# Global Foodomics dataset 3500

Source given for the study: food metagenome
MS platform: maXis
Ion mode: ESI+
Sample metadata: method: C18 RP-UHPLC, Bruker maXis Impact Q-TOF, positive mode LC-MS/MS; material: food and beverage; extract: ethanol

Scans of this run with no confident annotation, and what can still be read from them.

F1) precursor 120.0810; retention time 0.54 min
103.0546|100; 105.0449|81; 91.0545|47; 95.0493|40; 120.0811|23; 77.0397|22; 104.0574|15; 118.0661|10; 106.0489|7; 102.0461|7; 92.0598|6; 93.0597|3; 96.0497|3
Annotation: Losses from the precursor: NH3 to 103.0546. Composition C8H10N+; not identified further. This scan alone may not settle the call.

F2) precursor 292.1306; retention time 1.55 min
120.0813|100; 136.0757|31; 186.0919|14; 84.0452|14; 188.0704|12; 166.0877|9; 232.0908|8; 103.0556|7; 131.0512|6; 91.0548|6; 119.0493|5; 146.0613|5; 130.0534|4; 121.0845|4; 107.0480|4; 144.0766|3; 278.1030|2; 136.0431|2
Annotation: Tentative composition C14H18N3O4+. This scan alone may not settle the call. Estimated probability 0.77.
Candidates for C14H17N3O4 [M+H]+, with the chance of each: NC(CO)C(=O)NC(Cc1c[nH]c2ccccc12)C(=O)O 27% | not listed 73%

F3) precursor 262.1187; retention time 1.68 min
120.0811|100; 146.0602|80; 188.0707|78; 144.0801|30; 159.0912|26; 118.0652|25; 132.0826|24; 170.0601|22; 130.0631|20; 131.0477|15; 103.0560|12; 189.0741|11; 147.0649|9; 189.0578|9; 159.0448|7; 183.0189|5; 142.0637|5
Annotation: Main product ions: 146.0602 C9H8NO+, 120.0811 C8H10N+. [M+H]+ of C13H15N3O3; probably Glycyl-tryptophan, NCC(=O)NC(Cc1c[nH]c2ccccc12)C(=O)O or a near isomer. Estimated probability 0.71.
Candidates for C13H15N3O3 [M+H]+, with the chance of each: Glycyl-tryptophan, NCC(=O)NC(Cc1c[nH]c2ccccc12)C(=O)O 71% | not listed 29%

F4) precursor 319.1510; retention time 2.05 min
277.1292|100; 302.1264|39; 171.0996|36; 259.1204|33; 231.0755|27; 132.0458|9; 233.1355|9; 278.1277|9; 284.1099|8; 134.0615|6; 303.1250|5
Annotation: Assigned ions: 302.1264 C14H16N5O3+, 277.1292 C13H17N4O3+, 259.1204 C13H15N4O2+. Tentative composition C14H19N6O3+. Estimated probability 0.77.

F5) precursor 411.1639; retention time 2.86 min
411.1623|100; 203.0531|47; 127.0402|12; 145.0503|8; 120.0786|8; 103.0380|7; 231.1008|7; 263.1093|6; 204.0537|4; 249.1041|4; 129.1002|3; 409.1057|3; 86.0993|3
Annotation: Losses from the precursor: C6H12O6 to 231.1008. Likely formula C18H28O9 ([M+Na]+, ion C18H28NaO9+). This scan alone may not settle the call. Estimated probability 0.80.

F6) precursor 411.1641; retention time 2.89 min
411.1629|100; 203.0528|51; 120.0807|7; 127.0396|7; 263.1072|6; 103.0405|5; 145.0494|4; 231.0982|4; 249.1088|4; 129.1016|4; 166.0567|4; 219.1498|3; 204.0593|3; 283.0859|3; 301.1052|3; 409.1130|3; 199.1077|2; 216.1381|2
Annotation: Small ions: 127.0396 C6H7O3+, 120.0807 C8H10N+. No confident formula. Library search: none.

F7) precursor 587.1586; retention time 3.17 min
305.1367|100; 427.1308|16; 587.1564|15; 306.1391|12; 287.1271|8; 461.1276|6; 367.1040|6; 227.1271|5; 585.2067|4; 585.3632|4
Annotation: Tentatively Cc1occc(=O)c1OC1OC(COC(=O)CC(C)(O)CC(=O)O)C(O)C(O)C1OC1OCC(O)(CO)C1O or a related isomer (C23H32O16, [M+Na]+). Likely class: Saccharolipids. This scan alone may not settle the call. Estimated probability 0.62.
Candidates for C23H32O16 [M+Na]+, with the chance of each: Cc1occc(=O)c1OC1OC(COC(=O)CC(C)(O)CC(=O)O)C(O)C(O)C1OC1OCC(O)(CO)C1O 62% | not listed 38%

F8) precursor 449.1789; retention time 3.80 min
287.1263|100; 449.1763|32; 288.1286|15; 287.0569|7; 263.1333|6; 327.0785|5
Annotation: Losses from the precursor: C6H10O5 to 287.1263. Tentative composition C21H30NaO9+. Estimated probability 0.72.

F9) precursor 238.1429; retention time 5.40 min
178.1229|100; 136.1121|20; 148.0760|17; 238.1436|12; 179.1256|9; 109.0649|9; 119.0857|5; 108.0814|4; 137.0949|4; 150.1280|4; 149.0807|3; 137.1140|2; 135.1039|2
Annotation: Losses from the precursor: C2H4O2 to 178.1229. Main product ions: 178.1229 C11H16NO+, 148.0760 C9H10NO+, 136.1121 C9H14N+, 119.0857 C9H11+, 109.0649 C7H9O+, 108.0814 C7H10N+. Likely formula C13H19NO3 ([M+H]+, ion C13H20NO3+). Estimated probability 0.89.

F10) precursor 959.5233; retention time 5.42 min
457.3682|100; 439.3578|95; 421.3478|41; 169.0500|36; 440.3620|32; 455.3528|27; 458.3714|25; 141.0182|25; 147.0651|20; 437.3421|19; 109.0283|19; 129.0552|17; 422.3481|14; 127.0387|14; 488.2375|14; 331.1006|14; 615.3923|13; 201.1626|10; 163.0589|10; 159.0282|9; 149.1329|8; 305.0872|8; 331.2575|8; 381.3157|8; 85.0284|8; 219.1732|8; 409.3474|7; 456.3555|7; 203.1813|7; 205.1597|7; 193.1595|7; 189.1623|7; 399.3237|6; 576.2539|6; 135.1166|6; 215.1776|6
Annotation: Peaks explained: 457.3682 C30H49O3+, 439.3578 C30H47O2+, 421.3478 C30H45O+. Tentatively CC1OC(OC2C(OC3C(OC4CCC5(C)C(CCC6(C)C5CC=C5C7CC(C)(CO)CC(O)C7(C)CCC56C)C4(C)CO)OC(C(=O)O)C(O)C3O)OC(CO)C(O)C2O)C(O)C(O)C1O or a related isomer (C48H78O19, [M+H]+). Estimated probability 0.52.
Candidates for C48H78O19 [M+H]+, with the chance of each: CC1OC(OC2C(OC3C(OC4CCC5(C)C(CCC6(C)C5CC=C5C7CC(C)(CO)CC(O)C7(C)CCC56C)C4(C)CO)OC(C(=O)O)C(O)C3O)OC(CO)C(O)C2O)C(O)C(O)C1O 26% | soyasaponin A3, CC1OC(OC2C(OC3C(OC4CCC5(C)C(CCC6(C)C5CC=C5C7CC(C)(C)C(O)C(O)C7(C)CCC56C)C4(C)CO)OC(C(=O)O)C(O)C3O)OC(CO)C(O)C2O)C(O)C(O)C1O 11% | CC1OC(OC2C(OC3C(OC4CCC5(C)C(CCC6(C)C5CC=C5C7CC(C)(CO)C(C)C(O)C7(C)CCC56C)C4CO)OC(C(=O)O)C(O)C3O)OC(CO)C(O)C2O)C(O)C(O)C1O 5% | not listed 58%

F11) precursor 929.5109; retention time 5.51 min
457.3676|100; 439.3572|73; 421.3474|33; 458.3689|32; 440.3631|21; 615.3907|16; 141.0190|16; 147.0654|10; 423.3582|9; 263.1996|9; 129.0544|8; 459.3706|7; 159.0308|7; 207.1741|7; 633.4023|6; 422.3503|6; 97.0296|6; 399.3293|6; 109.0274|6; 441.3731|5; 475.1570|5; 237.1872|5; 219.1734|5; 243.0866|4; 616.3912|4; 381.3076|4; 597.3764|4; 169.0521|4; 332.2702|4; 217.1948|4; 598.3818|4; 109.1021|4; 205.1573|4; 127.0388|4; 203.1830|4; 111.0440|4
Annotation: Fragment formulas: 615.3907 C36H55O8+, 457.3676 C30H49O3+, 439.3572 C30H47O2+, 421.3474 C30H45O+, 147.0654 C6H11O4+, 141.0190 C6H5O4+. Likely formula C47H76O18 ([M+H]+, ion C47H77O18+). Estimated probability 0.95.
Candidates for C47H76O18 [M+H]+, with the chance of each: CC1OC(OC2C(OC3C(OC4CCC5(C)C(CCC6(C)C5CC=C5C7CC(C)(CO)CC(O)C7(C)CCC56C)C4(C)CO)OC(C(=O)O)C(O)C3O)OCC(O)C2O)C(O)C(O)C1O 28% | CC1OC(OC2C(OC3C(OC4CCC5(C)C(CCC6(C)C5CC=C5C7CC(C)(C)C(O)C(O)C7(C)CCC56C)C4(C)CO)OC(C(=O)O)C(O)C3O)OCC(O)C2O)C(O)C(O)C1O 3% | not listed 69%

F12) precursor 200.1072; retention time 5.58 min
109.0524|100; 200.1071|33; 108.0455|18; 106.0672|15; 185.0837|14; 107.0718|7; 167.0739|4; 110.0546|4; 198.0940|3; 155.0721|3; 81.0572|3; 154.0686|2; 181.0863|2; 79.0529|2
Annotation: Likely formula C13H13NO ([M+H]+, ion C13H14NO+). This scan alone may not settle the call. Estimated probability 0.93.

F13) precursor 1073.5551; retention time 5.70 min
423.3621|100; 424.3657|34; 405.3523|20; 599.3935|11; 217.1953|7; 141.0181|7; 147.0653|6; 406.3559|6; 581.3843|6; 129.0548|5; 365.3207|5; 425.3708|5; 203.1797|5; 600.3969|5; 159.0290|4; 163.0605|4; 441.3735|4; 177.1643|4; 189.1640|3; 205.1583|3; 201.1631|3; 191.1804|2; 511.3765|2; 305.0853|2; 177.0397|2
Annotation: Main product ions: 599.3935 C36H55O7+, 423.3621 C30H47O+, 405.3523 C30H45+, 217.1953 C16H25+, 147.0653 C6H11O4+, 141.0181 C6H5O4+. Likely formula C53H84O22 ([M+H]+, ion C53H85O22+). Estimated probability 0.82.

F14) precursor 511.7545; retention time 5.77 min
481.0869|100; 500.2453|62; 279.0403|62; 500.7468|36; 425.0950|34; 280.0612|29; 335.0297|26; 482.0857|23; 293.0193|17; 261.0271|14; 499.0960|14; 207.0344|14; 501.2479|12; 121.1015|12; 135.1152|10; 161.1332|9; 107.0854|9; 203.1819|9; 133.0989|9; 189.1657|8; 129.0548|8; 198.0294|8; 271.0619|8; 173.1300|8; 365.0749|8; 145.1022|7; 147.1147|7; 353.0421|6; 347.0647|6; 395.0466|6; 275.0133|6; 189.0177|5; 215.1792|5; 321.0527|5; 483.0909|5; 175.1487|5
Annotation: Small ions: 161.1332 C12H17+, 129.0548 C6H9O3+, 121.1015 C9H13+, 107.0854 C8H11+. No confident formula. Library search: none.

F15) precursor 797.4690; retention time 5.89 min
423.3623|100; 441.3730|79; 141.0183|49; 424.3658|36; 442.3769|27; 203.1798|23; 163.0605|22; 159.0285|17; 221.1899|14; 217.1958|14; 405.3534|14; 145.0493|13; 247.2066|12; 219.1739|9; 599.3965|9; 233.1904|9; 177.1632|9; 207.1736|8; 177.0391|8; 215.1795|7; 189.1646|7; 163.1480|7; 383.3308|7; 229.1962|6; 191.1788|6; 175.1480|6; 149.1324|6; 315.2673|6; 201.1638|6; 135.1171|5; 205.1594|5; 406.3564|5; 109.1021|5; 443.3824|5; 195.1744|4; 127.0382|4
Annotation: Peaks explained: 441.3730 C30H49O2+, 423.3623 C30H47O+. Tentatively Soyasaponin III, CC1(C)CC(O)C2(C)CCC3(C)C(=CCC4C5(C)CCC(OC6OC(C(=O)O)C(O)C(O)C6OC6OC(CO)C(O)C(O)C6O)C(C)(CO)C5CCC43C)C2C1 or a related isomer (C42H68O14, [M+H]+). Likely class: Prenol lipids. Estimated probability 0.69.
Candidates for C42H68O14 [M+H]+, with the chance of each: Soyasaponin III, CC1(C)CC(O)C2(C)CCC3(C)C(=CCC4C5(C)CCC(OC6OC(C(=O)O)C(O)C(O)C6OC6OC(CO)C(O)C(O)C6O)C(C)(CO)C5CCC43C)C2C1 69% | CC1(C)CC2C3=CCC4C5(C)CCC(OC6OC(C(=O)O)C(O)C(O)C6OC6OC(CO)C(O)C(O)C6O)C(C)(CO)C5CCC4(C)C3(C)CCC2(C)CC1O 7% | not listed 24%

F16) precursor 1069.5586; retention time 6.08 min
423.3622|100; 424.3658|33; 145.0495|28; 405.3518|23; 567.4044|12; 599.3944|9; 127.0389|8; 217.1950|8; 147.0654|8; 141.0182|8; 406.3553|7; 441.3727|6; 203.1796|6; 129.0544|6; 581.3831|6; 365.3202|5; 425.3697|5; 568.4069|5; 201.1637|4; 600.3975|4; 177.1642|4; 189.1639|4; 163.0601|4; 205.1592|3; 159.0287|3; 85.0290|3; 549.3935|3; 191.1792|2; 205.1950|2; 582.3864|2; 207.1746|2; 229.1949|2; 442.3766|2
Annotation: Fragment formulas: 423.3622 C30H47O+, 145.0495 C6H9O4+. [M+H]+ of C54H84O21; probably Soyasaponin bg, CC1=C(O)C(=O)CC(OC2CC(C)(C)CC3C4=CCC5C6(C)CCC(OC7OC(C(=O)O)C(O)C(O)C7OC7OC(CO)C(O)C(O)C7OC7OC(C)C(O)C(O)C7O)C(C)(CO)C6CCC5(C)C4(C)CCC23C)O1 or a near isomer. Estimated probability 0.72.
Candidates for C54H84O21 [M+H]+, with the chance of each: Soyasaponin bg, CC1=C(O)C(=O)CC(OC2CC(C)(C)CC3C4=CCC5C6(C)CCC(OC7OC(C(=O)O)C(O)C(O)C7OC7OC(CO)C(O)C(O)C7OC7OC(C)C(O)C(O)C7O)C(C)(CO)C6CCC5(C)C4(C)CCC23C)O1 72% | not listed 28%
